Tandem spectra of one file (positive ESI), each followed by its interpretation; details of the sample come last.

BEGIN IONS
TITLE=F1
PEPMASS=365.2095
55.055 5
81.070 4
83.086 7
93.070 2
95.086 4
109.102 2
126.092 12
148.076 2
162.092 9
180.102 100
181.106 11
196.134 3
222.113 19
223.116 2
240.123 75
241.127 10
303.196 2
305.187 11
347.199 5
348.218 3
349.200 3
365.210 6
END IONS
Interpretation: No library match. Formula: undetermined. Low-mass fragments fit 126.092 C7H12NO+, 83.086 C6H11+.

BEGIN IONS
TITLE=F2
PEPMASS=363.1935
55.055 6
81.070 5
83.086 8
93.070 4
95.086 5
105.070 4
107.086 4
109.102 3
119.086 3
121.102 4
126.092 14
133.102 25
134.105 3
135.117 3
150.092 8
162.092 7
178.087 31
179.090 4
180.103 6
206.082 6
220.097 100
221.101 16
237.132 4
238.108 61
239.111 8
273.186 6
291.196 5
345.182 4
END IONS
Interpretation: C19H27N2O5+; most likely C19H26N2O5 as [M+H]+. No structure assigned. (p = 0.72).
Peaks:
- 345.182 C19H25N2O4+ loss of H2O
- 291.196 C18H27O3+ loss of CN2O2
- 273.186 C18H25O2+ loss of CH2N2O3
- 238.108 C12H16NO4+
- 220.097 C12H14NO3+
- 206.082 C11H12NO3+
- 180.103 C10H14NO2+
- 178.087 C10H12NO2+
- 162.092 C10H12NO+
- 150.092 C9H12NO+
- 133.102 C10H13+
- 126.092 C7H12NO+
- 121.102 C9H13+
- 105.070 C8H9+
- 95.086 C7H11+
- 83.086 C6H11+
- 81.070 C6H9+
- 55.055 C4H7+

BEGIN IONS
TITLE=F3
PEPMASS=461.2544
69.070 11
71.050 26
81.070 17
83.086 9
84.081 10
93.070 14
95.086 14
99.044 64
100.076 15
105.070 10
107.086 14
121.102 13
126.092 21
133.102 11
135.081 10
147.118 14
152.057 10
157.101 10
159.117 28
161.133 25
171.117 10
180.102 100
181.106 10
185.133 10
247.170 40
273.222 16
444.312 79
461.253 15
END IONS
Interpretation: Ion formula C26H37O7+; adduct and structure open. This ion alone may not settle the call. (p = 0.93).
Peaks:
- 461.253 C26H37O7+ (precursor)
- 273.222 C19H29O+
- 247.170 C16H23O2+
- 185.133 C14H17+
- 171.117 C13H15+
- 161.133 C12H17+
- 159.117 C12H15+
- 157.101 C12H13+
- 147.118 C11H15+
- 135.081 C9H11O+
- 133.102 C10H13+
- 121.102 C9H13+
- 107.086 C8H11+
- 105.070 C8H9+
- 99.044 C5H7O2+
- 95.086 C7H11+
- 93.070 C7H9+
- 83.086 C6H11+
- 81.070 C6H9+
- 71.050 C4H7O+
- 69.070 C5H9+

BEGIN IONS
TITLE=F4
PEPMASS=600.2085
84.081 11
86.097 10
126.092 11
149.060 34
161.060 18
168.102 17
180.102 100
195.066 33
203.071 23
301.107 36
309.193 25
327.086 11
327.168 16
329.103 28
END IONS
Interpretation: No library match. Formula candidates: C30H34NO12+ 0.83. Under C30H34NO12+: fragment formulas: 329.103 C18H17O6+, 327.086 C18H15O6+, 301.107 C17H17O5+, 203.071 C12H11O3+, 195.066 C10H11O4+, 180.102 C10H14NO2+, 168.102 C9H14NO2+, 161.060 C10H9O2+, 149.060 C9H9O2+, 126.092 C7H12NO+, 86.097 C5H12N+, 84.081 C5H10N+.

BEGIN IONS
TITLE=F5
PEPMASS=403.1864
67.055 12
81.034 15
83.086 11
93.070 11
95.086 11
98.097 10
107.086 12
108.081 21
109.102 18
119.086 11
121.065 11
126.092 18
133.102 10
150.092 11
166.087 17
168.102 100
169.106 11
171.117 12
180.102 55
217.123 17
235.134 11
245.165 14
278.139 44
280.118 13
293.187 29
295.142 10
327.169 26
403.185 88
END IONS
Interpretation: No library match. Formula candidates: C21H27N2O6+ 0.25. Low-mass fragments fit 171.117 C13H15+, 168.102 C9H14NO2+, 166.087 C9H12NO2+, 150.092 C9H12NO+, 133.102 C10H13+, 126.092 C7H12NO+, 121.065 C8H9O+, 119.086 C9H11+, 109.102 C8H13+, 108.081 C7H10N+, 107.086 C8H11+, 98.097 C6H12N+, 95.086 C7H11+, 93.070 C7H9+, 83.086 C6H11+, 81.034 C5H5O+, 67.055 C5H7+.

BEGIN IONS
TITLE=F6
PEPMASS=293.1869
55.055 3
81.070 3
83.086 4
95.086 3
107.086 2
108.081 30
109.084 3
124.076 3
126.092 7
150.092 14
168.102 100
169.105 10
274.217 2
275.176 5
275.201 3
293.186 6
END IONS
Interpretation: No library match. Formula candidates: C16H25N2O3+ 0.86. If right, neutral C16H24N2O3, [M+H]+. Under C16H25N2O3+: fragments: 275.176 C16H23N2O2+, 168.102 C9H14NO2+, 150.092 C9H12NO+, 126.092 C7H12NO+, 108.081 C7H10N+, 83.086 C6H11+.

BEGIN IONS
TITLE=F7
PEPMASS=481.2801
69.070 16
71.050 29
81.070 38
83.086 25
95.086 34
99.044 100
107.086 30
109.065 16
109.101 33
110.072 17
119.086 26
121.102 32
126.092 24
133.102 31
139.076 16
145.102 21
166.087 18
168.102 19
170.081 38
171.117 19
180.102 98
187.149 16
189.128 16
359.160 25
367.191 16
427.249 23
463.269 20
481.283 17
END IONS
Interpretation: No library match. Formula: undetermined. Precursor loses H2O to 463.269, 3 H2O to 427.249. Low-mass fragments fit 171.117 C13H15+, 170.081 C8H12NO3+, 168.102 C9H14NO2+, 145.102 C11H13+, 139.076 C8H11O2+, 133.102 C10H13+, 126.092 C7H12NO+, 121.102 C9H13+, 119.086 C9H11+, 110.072 C5H8N3+, 109.101 C8H13+, 109.065 C7H9O+, 107.086 C8H11+, 99.044 C5H7O2+, 95.086 C7H11+, 83.086 C6H11+, 81.070 C6H9+, 71.050 C4H7O+, 69.070 C5H9+.

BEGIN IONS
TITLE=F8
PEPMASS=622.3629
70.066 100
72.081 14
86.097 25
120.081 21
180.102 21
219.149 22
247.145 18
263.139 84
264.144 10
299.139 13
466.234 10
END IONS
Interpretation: Tentative composition C34H48N5O6+. (p = 0.65).
Peaks:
- 466.234 C26H32N3O5+
- 299.139 C17H19N2O3+
- 263.139 C14H19N2O3+
- 247.145 C14H19N2O2+
- 219.149 C13H19N2O+
- 180.102 C10H14NO2+
- 120.081 C8H10N+
- 86.097 C5H12N+
- 72.081 C4H10N+
- 70.066 C4H8N+

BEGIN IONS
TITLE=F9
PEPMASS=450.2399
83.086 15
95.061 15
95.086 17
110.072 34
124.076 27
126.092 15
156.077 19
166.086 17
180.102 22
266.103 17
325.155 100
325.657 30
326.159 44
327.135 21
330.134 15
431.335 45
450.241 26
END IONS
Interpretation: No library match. Formula: undetermined. Low-mass fragments fit 156.077 C6H10N3O2+, 126.092 C7H12NO+, 124.076 C7H10NO+, 110.072 C5H8N3+, 95.086 C7H11+, 95.061 C5H7N2+, 83.086 C6H11+.

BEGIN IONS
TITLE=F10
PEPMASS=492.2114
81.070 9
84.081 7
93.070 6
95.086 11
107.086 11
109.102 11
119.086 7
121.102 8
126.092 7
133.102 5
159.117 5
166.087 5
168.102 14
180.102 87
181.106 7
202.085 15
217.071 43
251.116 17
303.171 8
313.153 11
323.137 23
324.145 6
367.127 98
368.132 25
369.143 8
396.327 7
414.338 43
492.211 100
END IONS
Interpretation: C25H31N3NaO6+; most likely C25H31N3O6 as [M+Na]+. No structure assigned. (p = 0.81).
Peaks:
- 492.211 C25H31N3NaO6+ (precursor)
- 369.143 C18H22N2NaO5+
- 367.127 C18H20N2NaO5+
- 324.145 C16H22NO6+
- 323.137 C17H20N2NaO3+
- 313.153 C16H22N2NaO3+
- 303.171 C17H23N2O3+
- 251.116 C14H16N2NaO+
- 217.071 C9H13O6+
- 202.085 C10H13NNaO2+
- 180.102 C10H14NO2+
- 168.102 C9H14NO2+
- 166.087 C9H12NO2+
- 159.117 C12H15+
- 133.102 C10H13+
- 126.092 C7H12NO+
- 121.102 C9H13+
- 119.086 C9H11+
- 109.102 C8H13+
- 107.086 C8H11+
- 95.086 C7H11+
- 93.070 C7H9+
- 84.081 C5H10N+
- 81.070 C6H9+

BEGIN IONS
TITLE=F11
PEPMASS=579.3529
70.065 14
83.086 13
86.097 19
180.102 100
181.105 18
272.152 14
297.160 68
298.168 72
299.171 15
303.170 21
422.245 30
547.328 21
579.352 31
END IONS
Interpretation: Tentative composition C33H47N4O5+. (p = 0.63).
Peaks:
- 579.352 C33H47N4O5+ (precursor)
- 547.328 C32H43N4O4+ loss of CH4O
- 422.245 C25H32N3O3+
- 303.170 C17H23N2O3+
- 298.168 C18H22N2O2+•
- 297.160 C18H21N2O2+
- 272.152 C16H20N2O2+•
- 180.102 C10H14NO2+
- 86.097 C5H12N+
- 83.086 C6H11+
- 70.065 C4H8N+

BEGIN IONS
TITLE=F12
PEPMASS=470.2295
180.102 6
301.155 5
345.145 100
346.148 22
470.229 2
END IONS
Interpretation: C25H32N3O6+; most likely C25H31N3O6 as [M+H]+. No structure assigned. This ion alone may not settle the call. (p = 0.75).
Peaks:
- 470.229 C25H32N3O6+ (precursor)
- 345.145 C18H21N2O5+
- 301.155 C17H21N2O3+
- 180.102 C10H14NO2+

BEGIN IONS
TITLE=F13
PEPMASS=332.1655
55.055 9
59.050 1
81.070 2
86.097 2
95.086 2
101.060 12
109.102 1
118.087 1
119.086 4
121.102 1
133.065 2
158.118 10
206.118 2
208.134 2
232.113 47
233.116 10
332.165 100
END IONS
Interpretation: C22H22NO2+; most likely C22H22NO2 as [M]+. No structure assigned. (p = 0.85).
Peaks:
- 332.165 C22H22NO2+ (precursor)
- 232.113 C17H14N+
- 119.086 C9H11+
- 101.060 C5H9O2+
- 86.097 C5H12N+
- 55.055 C4H7+
Ranked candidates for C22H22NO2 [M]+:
- 48% 5-(3,5-diphenylpyridin-1-ium-1-yl)pentanoic acid, O=C(O)CCCC[n+]1cc(-c2ccccc2)cc(-c2ccccc2)c1
- 6% O=C(O)CCCC[n+]1ccc(C=Cc2cccc3ccccc23)cc1 (in silico)
- 46% not listed

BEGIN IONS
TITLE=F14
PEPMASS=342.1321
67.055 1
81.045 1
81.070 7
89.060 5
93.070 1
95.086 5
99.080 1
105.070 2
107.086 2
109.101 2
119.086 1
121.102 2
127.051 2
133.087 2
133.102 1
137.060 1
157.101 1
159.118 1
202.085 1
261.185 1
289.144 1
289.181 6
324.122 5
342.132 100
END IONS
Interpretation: Tentative composition C17H21NNaO5+. (p = 0.51).
Peaks:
- 342.132 C17H21NNaO5+ (precursor)
- 324.122 C17H19NNaO4+ loss of H2O
- 289.144 C17H21O4+ loss of NNaO
- 202.085 C10H13NNaO2+
- 159.118 C12H15+
- 157.101 C12H13+
- 137.060 C8H9O2+
- 133.102 C10H13+
- 121.102 C9H13+
- 119.086 C9H11+
- 109.101 C8H13+
- 107.086 C8H11+
- 105.070 C8H9+
- 99.080 C6H11O+
- 95.086 C7H11+
- 93.070 C7H9+
- 81.070 C6H9+
- 67.055 C5H7+

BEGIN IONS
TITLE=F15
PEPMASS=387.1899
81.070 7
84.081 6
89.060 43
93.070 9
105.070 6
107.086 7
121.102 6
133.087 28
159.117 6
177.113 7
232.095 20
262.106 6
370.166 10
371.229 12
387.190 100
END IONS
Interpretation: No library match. Formula candidates: C19H28N2NaO5+ 0.65. If right, neutral C19H28N2O5, [M+Na]+. Under C19H28N2NaO5+: fragments: 262.106 C12H17NNaO4+, 232.095 C11H15NNaO3+, 159.117 C12H15+, 121.102 C9H13+, 107.086 C8H11+, 105.070 C8H9+, 93.070 C7H9+, 84.081 C5H10N+, 81.070 C6H9+.
